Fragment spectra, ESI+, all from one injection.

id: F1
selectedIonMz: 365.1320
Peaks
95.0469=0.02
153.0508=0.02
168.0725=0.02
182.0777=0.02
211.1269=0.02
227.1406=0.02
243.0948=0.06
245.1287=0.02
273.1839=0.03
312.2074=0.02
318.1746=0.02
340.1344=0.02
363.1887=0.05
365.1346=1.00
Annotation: Ion formula probably C20H22NaO5+. Another ion of the same compound would help confirm this. Observed at 257 s.

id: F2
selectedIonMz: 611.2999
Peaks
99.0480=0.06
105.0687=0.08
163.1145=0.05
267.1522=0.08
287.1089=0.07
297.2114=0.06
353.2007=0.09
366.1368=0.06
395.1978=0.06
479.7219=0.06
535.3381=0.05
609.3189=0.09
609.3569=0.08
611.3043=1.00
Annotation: Ion formula C29H48NaO12+; adduct and structure open. Another ion of the same compound would help confirm this. Observed at 302 s.

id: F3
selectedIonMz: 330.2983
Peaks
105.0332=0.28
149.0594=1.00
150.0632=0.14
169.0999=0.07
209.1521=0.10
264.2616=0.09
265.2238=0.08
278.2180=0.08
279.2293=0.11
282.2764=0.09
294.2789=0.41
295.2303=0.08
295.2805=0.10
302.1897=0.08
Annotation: Ion formula probably C19H40NO3+. This scan alone may not settle the call. Observed at 294 s.

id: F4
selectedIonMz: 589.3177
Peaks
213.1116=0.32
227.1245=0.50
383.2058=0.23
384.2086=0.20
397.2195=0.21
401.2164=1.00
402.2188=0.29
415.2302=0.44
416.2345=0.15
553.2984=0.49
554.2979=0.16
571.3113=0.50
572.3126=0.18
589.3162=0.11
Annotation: Ion formula probably C29H49O12+. Observed at 302 s.
Peaks: 589.3162: C29H49O12+ precursor; 571.3113: C29H47O11+ (H2O lost); 553.2984: C29H45O10+ (2 H2O lost); 415.2302: C21H35O8+; 401.2164: C20H33O8+; 397.2195: C21H33O7+; 383.2058: C20H31O7+; 227.1245: C12H19O4+; 213.1116: C11H17O4+

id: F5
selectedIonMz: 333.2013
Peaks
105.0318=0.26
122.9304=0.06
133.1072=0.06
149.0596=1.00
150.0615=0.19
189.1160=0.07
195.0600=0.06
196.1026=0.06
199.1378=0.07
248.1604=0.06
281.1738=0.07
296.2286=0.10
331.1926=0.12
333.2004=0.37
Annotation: Ion formula probably C18H30NaO4+. Another ion of the same compound would help confirm this. (p = 0.87). Observed at 295 s.
Peaks: 333.2004: C18H30NaO4+ precursor; 195.0600: C8H12NaO4+; 149.0596: C9H9O2+

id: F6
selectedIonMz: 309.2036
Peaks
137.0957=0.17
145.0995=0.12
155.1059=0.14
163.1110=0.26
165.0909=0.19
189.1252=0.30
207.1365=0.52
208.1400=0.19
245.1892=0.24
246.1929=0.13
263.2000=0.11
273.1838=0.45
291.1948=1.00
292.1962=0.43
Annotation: Ion formula probably C18H29O4+. (p = 0.83). Observed at 313 s.
Peaks: 291.1948: C18H27O3+ (H2O lost); 273.1838: C18H25O2+ (2 H2O lost); 263.2000: C17H27O2+ (CH2O2 lost); 245.1892: C17H25O+ (CH2O2 + H2O lost); 207.1365: C13H19O2+; 189.1252: C13H17O+; 165.0909: C10H13O2+; 163.1110: C11H15O+; 155.1059: C9H15O2+; 145.0995: C11H13+; 137.0957: C9H13O+

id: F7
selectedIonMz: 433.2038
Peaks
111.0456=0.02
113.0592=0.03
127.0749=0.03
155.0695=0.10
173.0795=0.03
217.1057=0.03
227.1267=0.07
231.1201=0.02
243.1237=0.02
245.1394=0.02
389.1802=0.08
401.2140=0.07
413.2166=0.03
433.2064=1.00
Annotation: Ion formula probably C20H33O10+. (p = 0.74). Observed at 244 s.
Peaks: 433.2064: C20H33O10+ precursor; 389.1802: C18H29O9+ (C2H4O lost); 245.1394: C12H21O5+; 243.1237: C12H19O5+; 231.1201: C11H19O5+; 227.1267: C12H19O4+; 217.1057: C10H17O5+; 173.0795: C8H13O4+; 155.0695: C8H11O3+; 127.0749: C7H11O2+; 113.0592: C6H9O2+
Ranked candidates for C20H32O10 [M+H]+: 1,4,7,14,17,20-hexaoxacyclohexacosane-8,13,21,26-tetrone, O=C1CCCCC(=O)OCCOCCOC(=O)CCCCC(=O)OCCOCCO1: 0.49; other: 0.51

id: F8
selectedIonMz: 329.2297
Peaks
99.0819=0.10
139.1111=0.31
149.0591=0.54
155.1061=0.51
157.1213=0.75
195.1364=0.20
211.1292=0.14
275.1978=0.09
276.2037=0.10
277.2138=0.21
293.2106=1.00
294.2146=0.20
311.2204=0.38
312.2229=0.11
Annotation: Ion formula probably C18H33O5+. This scan alone may not settle the call. (p = 0.74). Observed at 263 s.
Peaks: 311.2204: C18H31O4+ (H2O lost); 293.2106: C18H29O3+ (2 H2O lost); 275.1978: C18H27O2+ (3 H2O lost); 211.1292: C12H19O3+; 195.1364: C12H19O2+; 157.1213: C9H17O2+; 155.1061: C9H15O2+; 149.0591: C9H9O2+; 139.1111: C9H15O+

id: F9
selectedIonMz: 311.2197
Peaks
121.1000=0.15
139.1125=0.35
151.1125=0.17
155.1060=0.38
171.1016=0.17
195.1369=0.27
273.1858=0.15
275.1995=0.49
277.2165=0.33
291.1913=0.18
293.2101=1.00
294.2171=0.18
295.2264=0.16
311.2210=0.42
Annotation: Ion formula probably C18H31O4+. (p = 0.83). Observed at 262 s.
Peaks: 311.2210: C18H31O4+ precursor; 293.2101: C18H29O3+ (H2O lost); 275.1995: C18H27O2+ (2 H2O lost); 195.1369: C12H19O2+; 171.1016: C9H15O3+; 155.1060: C9H15O2+; 151.1125: C10H15O+; 139.1125: C9H15O+; 121.1000: C9H13+

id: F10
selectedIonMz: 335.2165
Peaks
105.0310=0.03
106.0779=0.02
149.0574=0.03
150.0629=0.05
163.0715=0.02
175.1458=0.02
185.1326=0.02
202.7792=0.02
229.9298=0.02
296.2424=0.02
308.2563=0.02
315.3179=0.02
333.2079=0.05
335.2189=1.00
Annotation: Ion formula probably C18H32NaO4+. Another ion of the same compound would help confirm this. Observed at 305 s.

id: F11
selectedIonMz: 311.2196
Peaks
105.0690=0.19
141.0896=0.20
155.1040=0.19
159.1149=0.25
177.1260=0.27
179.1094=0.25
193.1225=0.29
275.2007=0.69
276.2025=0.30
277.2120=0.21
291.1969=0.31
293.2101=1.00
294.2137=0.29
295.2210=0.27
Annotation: Ion formula probably C18H31O4+. (p = 0.77). Observed at 269 s.
Peaks: 293.2101: C18H29O3+ (H2O lost); 275.2007: C18H27O2+ (2 H2O lost); 193.1225: C12H17O2+; 177.1260: C12H17O+; 159.1149: C12H15+; 155.1040: C9H15O2+; 141.0896: C8H13O2+; 105.0690: C8H9+

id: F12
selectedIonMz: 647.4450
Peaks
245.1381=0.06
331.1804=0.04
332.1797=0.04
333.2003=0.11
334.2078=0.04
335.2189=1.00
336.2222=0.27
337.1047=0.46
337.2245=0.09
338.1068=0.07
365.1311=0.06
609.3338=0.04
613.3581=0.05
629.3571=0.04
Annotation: Ion formula probably C36H64NaO8+. This scan alone may not settle the call. (p = 0.80). Observed at 305 s.
Peaks: 245.1381: C12H21O5+

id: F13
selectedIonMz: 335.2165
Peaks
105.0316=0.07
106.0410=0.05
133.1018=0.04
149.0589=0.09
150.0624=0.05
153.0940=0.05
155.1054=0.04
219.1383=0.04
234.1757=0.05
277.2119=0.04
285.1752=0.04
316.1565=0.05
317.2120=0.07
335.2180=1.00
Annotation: Ion formula probably C18H32NaO4+. Another ion of the same compound would help confirm this. Observed at 279 s.

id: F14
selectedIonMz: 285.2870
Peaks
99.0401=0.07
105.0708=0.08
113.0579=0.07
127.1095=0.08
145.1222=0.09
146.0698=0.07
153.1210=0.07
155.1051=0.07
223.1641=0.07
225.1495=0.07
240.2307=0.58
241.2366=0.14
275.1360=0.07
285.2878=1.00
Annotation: Ion formula probably C17H37N2O+. This scan alone may not settle the call. Observed at 274 s.

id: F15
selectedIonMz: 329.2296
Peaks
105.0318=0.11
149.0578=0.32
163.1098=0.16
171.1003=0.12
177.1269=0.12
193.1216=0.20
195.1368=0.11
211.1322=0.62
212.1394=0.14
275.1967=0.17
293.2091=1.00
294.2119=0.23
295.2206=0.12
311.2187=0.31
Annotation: Ion formula probably C18H33O5+. (p = 0.57). Observed at 265 s.
Peaks: 311.2187: C18H31O4+ (H2O lost); 293.2091: C18H29O3+ (2 H2O lost); 275.1967: C18H27O2+ (3 H2O lost); 211.1322: C12H19O3+; 195.1368: C12H19O2+; 177.1269: C12H17O+; 171.1003: C9H15O3+; 163.1098: C11H15O+; 149.0578: C9H9O2+; 105.0318: C7H5O+

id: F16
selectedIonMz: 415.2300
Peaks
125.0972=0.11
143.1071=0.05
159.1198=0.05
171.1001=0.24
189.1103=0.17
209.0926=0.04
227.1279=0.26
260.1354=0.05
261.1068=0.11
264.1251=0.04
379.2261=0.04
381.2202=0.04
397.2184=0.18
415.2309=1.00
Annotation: Ion formula probably C21H35O8+. Another ion of the same compound would help confirm this. (p = 0.63). Observed at 255 s.
Peaks: 415.2309: C21H35O8+ precursor; 397.2184: C21H33O7+ (H2O lost); 227.1279: C12H19O4+; 209.0926: C15H13O+; 189.1103: C9H17O4+; 171.1001: C9H15O3+; 143.1071: C8H15O2+; 125.0972: C8H13O+

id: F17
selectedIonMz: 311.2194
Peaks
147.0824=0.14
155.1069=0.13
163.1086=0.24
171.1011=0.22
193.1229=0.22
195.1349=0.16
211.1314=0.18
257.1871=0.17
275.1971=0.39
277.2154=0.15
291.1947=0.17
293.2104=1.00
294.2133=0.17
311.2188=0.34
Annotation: Ion formula probably C18H31O4+. (p = 0.59). Observed at 261 s.
Peaks: 311.2188: C18H31O4+ precursor; 293.2104: C18H29O3+ (H2O lost); 275.1971: C18H27O2+ (2 H2O lost); 257.1871: C18H25O+ (3 H2O lost); 211.1314: C12H19O3+; 195.1349: C12H19O2+; 193.1229: C12H17O2+; 171.1011: C9H15O3+; 155.1069: C9H15O2+

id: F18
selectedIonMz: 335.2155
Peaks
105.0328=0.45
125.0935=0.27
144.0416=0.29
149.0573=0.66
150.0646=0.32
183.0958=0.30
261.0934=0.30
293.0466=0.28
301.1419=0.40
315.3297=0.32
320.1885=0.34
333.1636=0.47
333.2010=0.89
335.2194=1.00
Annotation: Ion formula probably C18H32NaO4+. Another ion of the same compound would help confirm this. Observed at 276 s.

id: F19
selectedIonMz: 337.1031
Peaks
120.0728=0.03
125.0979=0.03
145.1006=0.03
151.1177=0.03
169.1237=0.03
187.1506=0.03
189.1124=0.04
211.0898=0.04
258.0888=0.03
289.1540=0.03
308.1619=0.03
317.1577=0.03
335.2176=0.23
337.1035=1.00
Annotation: Ion formula probably C18H18NaO5+. Another ion of the same compound would help confirm this. Observed at 297 s.

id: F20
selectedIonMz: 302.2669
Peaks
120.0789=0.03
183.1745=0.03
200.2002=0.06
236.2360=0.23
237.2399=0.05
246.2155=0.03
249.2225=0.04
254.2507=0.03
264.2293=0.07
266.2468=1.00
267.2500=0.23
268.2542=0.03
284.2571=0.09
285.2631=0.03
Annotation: Tentatively the lipid SPB 17:1;O3 (C17H35NO3, [M+H]+). (p = 0.66). Observed at 267 s.
Peaks: 284.2571: C17H34NO2+ (H2O lost); 266.2468: C17H32NO+ (2 H2O lost); 236.2360: C16H30N+ (CH6O3 lost); 200.2002: C12H26NO+

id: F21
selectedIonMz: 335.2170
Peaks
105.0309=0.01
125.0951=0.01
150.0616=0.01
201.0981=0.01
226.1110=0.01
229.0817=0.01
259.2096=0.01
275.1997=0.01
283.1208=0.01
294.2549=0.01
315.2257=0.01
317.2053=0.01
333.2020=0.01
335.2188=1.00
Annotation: Ion formula probably C18H32NaO4+. Another ion of the same compound would help confirm this. Observed at 313 s.

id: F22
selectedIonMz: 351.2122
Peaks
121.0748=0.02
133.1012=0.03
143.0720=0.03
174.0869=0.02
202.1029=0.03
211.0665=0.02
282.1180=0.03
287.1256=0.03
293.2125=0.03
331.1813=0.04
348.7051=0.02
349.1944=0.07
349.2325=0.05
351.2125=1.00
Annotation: Ion formula probably C18H32NaO5+. Another ion of the same compound would help confirm this. Observed at 262 s.

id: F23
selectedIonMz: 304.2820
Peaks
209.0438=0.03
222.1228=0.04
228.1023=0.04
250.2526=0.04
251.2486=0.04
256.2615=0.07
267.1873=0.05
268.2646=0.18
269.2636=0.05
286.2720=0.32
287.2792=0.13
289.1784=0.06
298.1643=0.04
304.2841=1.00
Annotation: Ion formula probably C17H38NO3+. This scan alone may not settle the call. (p = 0.74). Observed at 294 s.
Peaks: 304.2841: C17H38NO3+ precursor; 286.2720: C17H36NO2+ (H2O lost); 268.2646: C17H34NO+ (2 H2O lost); 256.2615: C16H34NO+ (CH4O2 lost); 250.2526: C17H32N+ (3 H2O lost)

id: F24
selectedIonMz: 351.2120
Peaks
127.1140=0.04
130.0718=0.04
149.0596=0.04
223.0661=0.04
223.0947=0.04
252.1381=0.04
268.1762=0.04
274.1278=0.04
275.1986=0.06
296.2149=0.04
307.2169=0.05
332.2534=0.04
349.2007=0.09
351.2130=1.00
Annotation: Ion formula C18H32NaO5+; adduct and structure open. Another ion of the same compound would help confirm this. Observed at 266 s.

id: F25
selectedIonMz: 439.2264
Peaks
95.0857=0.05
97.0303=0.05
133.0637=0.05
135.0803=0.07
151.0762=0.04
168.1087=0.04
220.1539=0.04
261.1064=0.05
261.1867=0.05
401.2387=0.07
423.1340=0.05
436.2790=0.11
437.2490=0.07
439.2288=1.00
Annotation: Ion formula probably C21H36NaO8+. Another ion of the same compound would help confirm this. Observed at 275 s.

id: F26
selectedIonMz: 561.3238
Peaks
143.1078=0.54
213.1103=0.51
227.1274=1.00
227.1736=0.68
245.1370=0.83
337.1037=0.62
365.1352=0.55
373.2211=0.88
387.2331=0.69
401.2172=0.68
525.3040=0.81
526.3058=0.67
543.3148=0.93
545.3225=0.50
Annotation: Ion formula probably C28H49O11+. Observed at 296 s.
Peaks: 543.3148: C28H47O10+ (H2O lost); 525.3040: C28H45O9+ (2 H2O lost); 401.2172: C20H33O8+; 387.2331: C20H35O7+; 373.2211: C19H33O7+; 245.1370: C12H21O5+; 227.1274: C12H19O4+; 213.1103: C11H17O4+

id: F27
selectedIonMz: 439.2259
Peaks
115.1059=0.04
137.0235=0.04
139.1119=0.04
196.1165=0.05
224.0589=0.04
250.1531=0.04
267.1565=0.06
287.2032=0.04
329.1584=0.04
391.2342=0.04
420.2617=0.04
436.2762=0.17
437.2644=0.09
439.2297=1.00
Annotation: Ion formula probably C21H36NaO8+. Another ion of the same compound would help confirm this. (p = 0.72). Observed at 276 s.
Peaks: 439.2297: C21H36NaO8+ precursor; 391.2342: C19H35O8+ (C2HNa lost); 139.1119: C9H15O+; 137.0235: C7H5O3+

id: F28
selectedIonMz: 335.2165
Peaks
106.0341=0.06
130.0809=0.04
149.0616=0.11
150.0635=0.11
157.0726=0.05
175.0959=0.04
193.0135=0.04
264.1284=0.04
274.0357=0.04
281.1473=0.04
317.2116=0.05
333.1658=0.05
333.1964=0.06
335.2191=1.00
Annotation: Ion formula probably C18H32NaO4+. Another ion of the same compound would help confirm this. Observed at 279 s.

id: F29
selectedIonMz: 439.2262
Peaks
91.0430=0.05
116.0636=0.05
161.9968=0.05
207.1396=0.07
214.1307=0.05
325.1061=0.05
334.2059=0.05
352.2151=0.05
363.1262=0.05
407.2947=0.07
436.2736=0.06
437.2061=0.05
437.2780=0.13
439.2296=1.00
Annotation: Ion formula probably C21H36NaO8+. Another ion of the same compound would help confirm this. Observed at 274 s.

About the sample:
Sample origin: Homo sapiens
Acquired on: maXis
Sample: material: skin swab
Dataset: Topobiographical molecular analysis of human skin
